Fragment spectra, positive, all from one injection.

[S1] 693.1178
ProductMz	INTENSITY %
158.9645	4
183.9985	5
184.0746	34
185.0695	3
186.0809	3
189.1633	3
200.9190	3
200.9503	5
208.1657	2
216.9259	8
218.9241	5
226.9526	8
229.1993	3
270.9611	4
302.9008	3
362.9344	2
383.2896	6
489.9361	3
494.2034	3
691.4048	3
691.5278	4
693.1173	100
Likely inorganic or metal-containing ion. This scan alone may not settle the call. Confidence 0.78. Eluted at 8.5 min.

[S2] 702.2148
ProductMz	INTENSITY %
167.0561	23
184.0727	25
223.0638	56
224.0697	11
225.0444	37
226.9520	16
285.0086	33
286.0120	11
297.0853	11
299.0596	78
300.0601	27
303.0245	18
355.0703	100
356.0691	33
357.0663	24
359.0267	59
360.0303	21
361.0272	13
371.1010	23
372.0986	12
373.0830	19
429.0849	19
Likely siloxane background ion. Confidence 0.95. Eluted at 8.6 min.

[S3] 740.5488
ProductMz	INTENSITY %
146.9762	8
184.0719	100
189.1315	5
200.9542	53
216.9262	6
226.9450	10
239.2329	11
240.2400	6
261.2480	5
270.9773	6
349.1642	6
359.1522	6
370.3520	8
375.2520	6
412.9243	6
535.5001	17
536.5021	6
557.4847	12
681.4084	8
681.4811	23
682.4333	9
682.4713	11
Ion formula probably C42H77NO7P+. The selected precursor is its M+2 isotope peak. Eluted at 8.6 min.

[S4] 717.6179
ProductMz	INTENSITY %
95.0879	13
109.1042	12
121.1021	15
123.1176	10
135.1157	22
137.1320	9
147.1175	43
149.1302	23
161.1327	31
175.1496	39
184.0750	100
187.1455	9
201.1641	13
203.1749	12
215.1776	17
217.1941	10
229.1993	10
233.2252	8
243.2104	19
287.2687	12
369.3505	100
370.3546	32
Low-mass fragments fit 161.1327 C12H17+, 147.1175 C11H15+, 137.1320 C10H17+. No formula scored well. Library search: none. Eluted at 8.9 min.

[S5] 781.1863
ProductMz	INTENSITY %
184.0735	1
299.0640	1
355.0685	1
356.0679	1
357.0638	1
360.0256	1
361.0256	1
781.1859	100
Likely siloxane background ion. Confidence 0.95. Eluted at 8.9 min.

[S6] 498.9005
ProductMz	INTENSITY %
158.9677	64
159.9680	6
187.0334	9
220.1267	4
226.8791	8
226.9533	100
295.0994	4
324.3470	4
Likely inorganic or metal-containing ion. This scan alone may not settle the call. Confidence 0.78. Eluted at 9.0 min.

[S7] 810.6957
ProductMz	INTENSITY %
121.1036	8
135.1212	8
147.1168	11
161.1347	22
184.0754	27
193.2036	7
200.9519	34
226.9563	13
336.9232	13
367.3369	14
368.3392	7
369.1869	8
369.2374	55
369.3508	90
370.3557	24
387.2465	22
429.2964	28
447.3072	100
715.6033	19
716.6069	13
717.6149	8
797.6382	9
Low-mass fragments fit 147.1168 C11H15+. No formula scored well. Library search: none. Eluted at 9.3 min.

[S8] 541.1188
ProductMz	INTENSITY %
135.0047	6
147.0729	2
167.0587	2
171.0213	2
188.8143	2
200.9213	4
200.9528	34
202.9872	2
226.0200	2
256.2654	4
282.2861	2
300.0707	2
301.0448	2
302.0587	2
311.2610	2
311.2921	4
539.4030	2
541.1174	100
Likely siloxane background ion. This scan alone may not settle the call. Confidence 0.93. Eluted at 9.3 min.

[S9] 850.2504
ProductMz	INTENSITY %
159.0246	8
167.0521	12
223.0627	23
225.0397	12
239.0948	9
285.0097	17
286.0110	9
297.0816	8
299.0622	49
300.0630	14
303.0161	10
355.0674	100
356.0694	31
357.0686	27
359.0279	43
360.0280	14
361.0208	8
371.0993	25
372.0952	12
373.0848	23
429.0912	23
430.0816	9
Likely siloxane background ion. Confidence 0.95. Eluted at 9.3 min.

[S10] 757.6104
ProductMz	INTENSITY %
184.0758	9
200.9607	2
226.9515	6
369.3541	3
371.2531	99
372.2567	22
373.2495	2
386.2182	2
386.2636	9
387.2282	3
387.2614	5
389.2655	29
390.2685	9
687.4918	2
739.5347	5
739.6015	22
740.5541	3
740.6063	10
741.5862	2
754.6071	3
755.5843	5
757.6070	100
Mass differences fit H2O to 739.6015. Candidate ion formulas, none certain: C43H85N2O6S+ 0.12. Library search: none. Eluted at 9.3 min.

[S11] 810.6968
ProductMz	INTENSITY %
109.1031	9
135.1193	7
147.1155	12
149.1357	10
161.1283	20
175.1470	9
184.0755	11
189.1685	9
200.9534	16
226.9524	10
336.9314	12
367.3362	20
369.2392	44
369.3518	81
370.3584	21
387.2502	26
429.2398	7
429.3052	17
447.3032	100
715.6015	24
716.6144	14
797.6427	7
Low-mass fragments fit 161.1283 C7H17N2O2+. No formula scored well. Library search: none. Eluted at 9.4 min.

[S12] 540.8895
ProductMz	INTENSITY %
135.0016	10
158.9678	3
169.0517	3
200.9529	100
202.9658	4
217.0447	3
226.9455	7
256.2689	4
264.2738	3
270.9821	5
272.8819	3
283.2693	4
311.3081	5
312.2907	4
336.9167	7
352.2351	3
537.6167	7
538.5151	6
Likely inorganic or metal-containing ion. Confidence 0.80. Eluted at 9.4 min.

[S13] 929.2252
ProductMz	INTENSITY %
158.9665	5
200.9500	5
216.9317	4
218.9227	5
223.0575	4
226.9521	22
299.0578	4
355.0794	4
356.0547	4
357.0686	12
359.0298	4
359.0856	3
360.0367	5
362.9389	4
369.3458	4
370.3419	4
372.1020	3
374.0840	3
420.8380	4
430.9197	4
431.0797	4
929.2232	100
Likely siloxane background ion. This scan alone may not settle the call. Confidence 0.93. Eluted at 9.7 min.

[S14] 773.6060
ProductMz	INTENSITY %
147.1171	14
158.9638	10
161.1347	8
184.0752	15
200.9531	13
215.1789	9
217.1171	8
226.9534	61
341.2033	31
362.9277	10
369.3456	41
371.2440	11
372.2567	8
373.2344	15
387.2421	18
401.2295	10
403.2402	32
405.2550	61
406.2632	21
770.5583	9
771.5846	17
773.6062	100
Low-mass fragments fit 147.1171 C11H15+. No formula scored well. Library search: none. Eluted at 9.7 min.

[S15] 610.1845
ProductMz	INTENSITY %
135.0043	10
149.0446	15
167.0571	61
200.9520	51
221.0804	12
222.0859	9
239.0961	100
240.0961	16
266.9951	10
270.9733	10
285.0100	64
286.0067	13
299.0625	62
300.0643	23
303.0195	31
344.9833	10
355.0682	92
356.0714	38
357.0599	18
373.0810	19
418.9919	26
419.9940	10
Likely siloxane background ion. This scan alone may not settle the call. Confidence 0.93. Eluted at 9.8 min.

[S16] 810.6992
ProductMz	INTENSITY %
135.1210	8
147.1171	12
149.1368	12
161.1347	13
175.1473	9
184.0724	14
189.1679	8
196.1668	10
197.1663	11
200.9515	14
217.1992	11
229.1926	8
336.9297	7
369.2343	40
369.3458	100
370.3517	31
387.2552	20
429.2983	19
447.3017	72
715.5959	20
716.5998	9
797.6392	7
Low-mass fragments fit 147.1171 C11H15+. No formula scored well. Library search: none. Eluted at 9.9 min.

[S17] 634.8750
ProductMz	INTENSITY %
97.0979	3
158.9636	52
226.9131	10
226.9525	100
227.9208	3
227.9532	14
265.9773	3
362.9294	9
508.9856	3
Likely inorganic or metal-containing ion. Confidence 0.80. Eluted at 10.0 min.

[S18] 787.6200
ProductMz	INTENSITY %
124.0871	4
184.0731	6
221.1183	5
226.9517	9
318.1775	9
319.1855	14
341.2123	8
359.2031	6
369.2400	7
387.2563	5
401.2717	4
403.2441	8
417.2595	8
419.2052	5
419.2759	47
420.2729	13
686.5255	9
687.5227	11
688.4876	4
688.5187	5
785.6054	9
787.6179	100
Low-mass fragments fit 124.0871 C6H10N3+. No formula scored well. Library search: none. Eluted at 10.0 min.

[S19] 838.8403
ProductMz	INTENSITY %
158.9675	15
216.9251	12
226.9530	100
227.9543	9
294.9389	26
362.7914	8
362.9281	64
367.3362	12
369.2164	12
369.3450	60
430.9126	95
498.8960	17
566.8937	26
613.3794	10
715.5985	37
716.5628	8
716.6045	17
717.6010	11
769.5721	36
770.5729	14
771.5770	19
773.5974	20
Probably not a sample metabolite as such: salt cluster ion, C12H8O20F6Na11+. This scan alone may not settle the call. Confidence 0.87. Eluted at 10.1 min.

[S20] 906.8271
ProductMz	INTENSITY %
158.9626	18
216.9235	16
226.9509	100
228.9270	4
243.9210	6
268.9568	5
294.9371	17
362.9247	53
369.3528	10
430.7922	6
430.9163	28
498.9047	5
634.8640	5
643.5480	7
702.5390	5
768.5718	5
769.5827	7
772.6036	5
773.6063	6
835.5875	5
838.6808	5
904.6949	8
Probably not a sample metabolite as such: salt cluster ion, C13H13O26Na14+. This scan alone may not settle the call. Confidence 0.88. Eluted at 10.3 min.

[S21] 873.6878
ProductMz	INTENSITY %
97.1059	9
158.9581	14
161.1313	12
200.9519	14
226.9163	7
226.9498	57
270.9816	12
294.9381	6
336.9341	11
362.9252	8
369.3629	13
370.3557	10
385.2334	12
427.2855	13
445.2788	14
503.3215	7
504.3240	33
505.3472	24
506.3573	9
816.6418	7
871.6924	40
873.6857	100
No formula scored well. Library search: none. Eluted at 10.3 min.

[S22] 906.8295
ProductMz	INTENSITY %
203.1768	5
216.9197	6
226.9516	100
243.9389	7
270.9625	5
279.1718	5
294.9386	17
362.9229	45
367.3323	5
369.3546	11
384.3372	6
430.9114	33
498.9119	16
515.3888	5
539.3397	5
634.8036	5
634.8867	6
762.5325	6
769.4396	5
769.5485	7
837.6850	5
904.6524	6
Probably not a sample metabolite as such: salt cluster ion, C13H9O22F6Na12+. This scan alone may not settle the call. Confidence 0.79. Eluted at 10.4 min.

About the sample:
Source given for the study: animalia
Acquired on: maXis
Preparation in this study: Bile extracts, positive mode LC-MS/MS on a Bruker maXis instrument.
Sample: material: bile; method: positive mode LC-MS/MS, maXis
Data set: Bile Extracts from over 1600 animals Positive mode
